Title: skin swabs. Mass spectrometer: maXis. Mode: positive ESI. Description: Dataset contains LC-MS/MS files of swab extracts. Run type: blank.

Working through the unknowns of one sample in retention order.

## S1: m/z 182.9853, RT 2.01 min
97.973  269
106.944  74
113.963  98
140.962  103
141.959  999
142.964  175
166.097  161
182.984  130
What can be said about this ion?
Likely inorganic or metal-containing ion. This scan alone may not settle the call.

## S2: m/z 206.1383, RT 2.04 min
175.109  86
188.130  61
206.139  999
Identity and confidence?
Ion formula C9H20NO4+; adduct and structure open. This scan alone may not settle the call.

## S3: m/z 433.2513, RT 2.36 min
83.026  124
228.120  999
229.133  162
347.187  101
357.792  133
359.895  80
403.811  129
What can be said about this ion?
Likely Dexpanthenol, CC(C)(CO)C(O)C(=O)NCCCO or a close isomer (C9H19NO4, [2M+Na]+). This ion alone may not settle the call.

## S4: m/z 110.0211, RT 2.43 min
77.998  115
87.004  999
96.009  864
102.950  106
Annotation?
Likely magnesium adduct ion: MgC2H4N3O+.

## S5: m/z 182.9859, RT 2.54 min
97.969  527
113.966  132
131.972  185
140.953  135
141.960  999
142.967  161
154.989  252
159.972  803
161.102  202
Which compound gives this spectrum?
Likely inorganic or metal-containing ion.

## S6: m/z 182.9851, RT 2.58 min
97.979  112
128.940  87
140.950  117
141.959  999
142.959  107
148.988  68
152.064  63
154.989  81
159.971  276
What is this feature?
Likely inorganic or metal-containing ion. This scan alone may not settle the call.

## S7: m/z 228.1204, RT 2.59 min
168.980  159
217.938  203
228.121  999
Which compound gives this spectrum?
Ion formula probably C11H18NO4+. This scan alone may not settle the call.

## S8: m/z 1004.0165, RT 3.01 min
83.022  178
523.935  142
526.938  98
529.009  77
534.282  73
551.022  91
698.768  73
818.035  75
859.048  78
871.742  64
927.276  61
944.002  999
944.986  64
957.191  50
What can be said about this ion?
Losses from the precursor: C2H4O2 to 944.002.

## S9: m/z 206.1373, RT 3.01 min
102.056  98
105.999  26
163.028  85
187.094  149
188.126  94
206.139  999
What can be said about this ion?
Ion formula C9H20NO4+; adduct and structure open. This scan alone may not settle the call.

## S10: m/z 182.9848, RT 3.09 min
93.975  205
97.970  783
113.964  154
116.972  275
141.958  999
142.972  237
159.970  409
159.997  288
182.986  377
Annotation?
Likely inorganic or metal-containing ion.

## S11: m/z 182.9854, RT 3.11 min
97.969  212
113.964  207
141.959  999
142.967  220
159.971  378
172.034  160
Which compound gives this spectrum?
Likely inorganic or metal-containing ion.

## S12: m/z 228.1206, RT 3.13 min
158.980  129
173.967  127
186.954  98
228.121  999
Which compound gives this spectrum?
Ion formula C9H19NNaO4+; adduct and structure open. This ion alone may not settle the call.

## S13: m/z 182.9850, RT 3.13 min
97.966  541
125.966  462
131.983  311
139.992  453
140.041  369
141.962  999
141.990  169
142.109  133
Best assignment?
Ion formula probably C9H4NaOS+. This scan alone may not settle the call. Some main peaks are unassigned, so the spectrum may be mixed.

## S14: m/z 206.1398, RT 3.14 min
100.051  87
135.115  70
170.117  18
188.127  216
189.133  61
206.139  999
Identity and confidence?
Tentatively Dexpanthenol, CC(C)(CO)C(O)C(=O)NCCCO or a related isomer (C9H19NO4, [M+H]+). This scan alone may not settle the call.
Fragment ions: m/z 206.139 precursor | m/z 188.127 C9H18NO3+ (H2O lost) | m/z 170.117 C9H16NO2+ (2 H2O lost)
Candidates for C9H19NO4 [M+H]+, with the chance of each: Dexpanthenol, CC(C)(CO)C(O)C(=O)NCCCO, p=45% | CC(NCCCCCC(=O)O)C(O)O, p=13% | CCCC(O)C1NC(CO)C(O)C1O, p=5% | not listed, p=37%

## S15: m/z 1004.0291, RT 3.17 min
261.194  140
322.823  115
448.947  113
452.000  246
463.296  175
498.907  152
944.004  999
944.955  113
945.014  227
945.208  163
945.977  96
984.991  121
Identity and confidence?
Losses from the precursor: C3H9N to 944.955, C2H4O2 to 944.004.
